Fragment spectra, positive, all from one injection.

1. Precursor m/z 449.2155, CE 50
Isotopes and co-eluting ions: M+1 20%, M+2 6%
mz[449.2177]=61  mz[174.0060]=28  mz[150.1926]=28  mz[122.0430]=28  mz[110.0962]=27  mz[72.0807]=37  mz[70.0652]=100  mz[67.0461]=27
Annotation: [M+K]+ of C20H34N4O5; probably CC(C)C(N)C(=O)NC(C(=O)N1CCCC1C(=O)N1CCCC1C(=O)O)C(C)C or a near isomer. Another ion of the same compound would help confirm this. Estimated probability 0.76. Retention time: 318 s.

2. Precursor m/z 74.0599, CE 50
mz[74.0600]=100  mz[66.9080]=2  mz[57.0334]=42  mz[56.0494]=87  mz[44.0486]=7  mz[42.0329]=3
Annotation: Neutral losses: NH3 to 57.0334, H2O to 56.0494. Likely formula C3H7NO ([M+H]+, ion C3H8NO+). Estimated probability 0.91. Retention time: 319 s.
Possible structures for C3H7NO [M+H]+ (probability): Aminoacetone, CC(=O)CN 0.25; Propanamide, CCC(N)=O 0.04; other 0.71

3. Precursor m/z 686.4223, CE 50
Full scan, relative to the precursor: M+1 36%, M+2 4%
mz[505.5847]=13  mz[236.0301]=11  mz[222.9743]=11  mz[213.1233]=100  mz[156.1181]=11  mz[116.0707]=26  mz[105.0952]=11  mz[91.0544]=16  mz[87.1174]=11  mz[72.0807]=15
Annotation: Best ion formula, uncertain: C35H56N7O7+. Estimated probability 0.67. Retention time: 317 s.

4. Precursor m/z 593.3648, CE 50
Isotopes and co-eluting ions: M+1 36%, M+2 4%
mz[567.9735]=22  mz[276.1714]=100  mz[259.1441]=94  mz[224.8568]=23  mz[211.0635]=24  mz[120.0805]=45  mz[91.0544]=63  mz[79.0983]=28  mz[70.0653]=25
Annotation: By mass alone: 120.0805 C8H10N+, 91.0544 C7H7+, 70.0653 C4H8N+. Retention time: 317 s.

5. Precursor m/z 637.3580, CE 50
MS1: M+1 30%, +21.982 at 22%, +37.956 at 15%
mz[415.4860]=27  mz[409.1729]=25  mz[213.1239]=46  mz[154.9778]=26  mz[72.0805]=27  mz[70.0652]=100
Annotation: By mass alone: 72.0805 C4H10N+, 70.0652 C4H8N+. Retention time: 318 s.

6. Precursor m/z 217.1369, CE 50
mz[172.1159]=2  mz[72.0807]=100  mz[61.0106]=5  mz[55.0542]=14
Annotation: Best ion formula, uncertain: C10H21N2OS+. Possibly formed in the source. Estimated probability 0.85. The spectrum may be mixed. Retention time: 319 s.

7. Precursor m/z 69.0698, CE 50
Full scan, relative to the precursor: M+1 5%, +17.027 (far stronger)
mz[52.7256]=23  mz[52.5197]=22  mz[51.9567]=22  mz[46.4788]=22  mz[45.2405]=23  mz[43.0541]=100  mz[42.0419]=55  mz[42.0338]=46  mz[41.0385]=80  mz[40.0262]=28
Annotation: Neutral losses: C2H4 to 41.0385. Best ion formula, uncertain: C5H9+. Retention time: 319 s.

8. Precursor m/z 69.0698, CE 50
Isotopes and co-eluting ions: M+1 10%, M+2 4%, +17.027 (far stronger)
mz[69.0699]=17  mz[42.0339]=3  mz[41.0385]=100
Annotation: Neutral losses: C2H4 to 41.0385. Best ion formula, uncertain: C5H9+. Estimated probability 0.88. Retention time: 319 s.
Possible structures for C5H10O [M+H-H2O]+ (probability): 2-methyl-3-buten-2-ol, C=CC(C)(C)O 0.11; PRENOL, CC(C)=CCO 0.04; other 0.85

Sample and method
Organism: Escherichia coli
Acquired on: Thermo Orbitrap Exploris 240
Run details: material: culture supernatant; time: 4 h; dose: 4x MIC; strain: clinical isolate
Project: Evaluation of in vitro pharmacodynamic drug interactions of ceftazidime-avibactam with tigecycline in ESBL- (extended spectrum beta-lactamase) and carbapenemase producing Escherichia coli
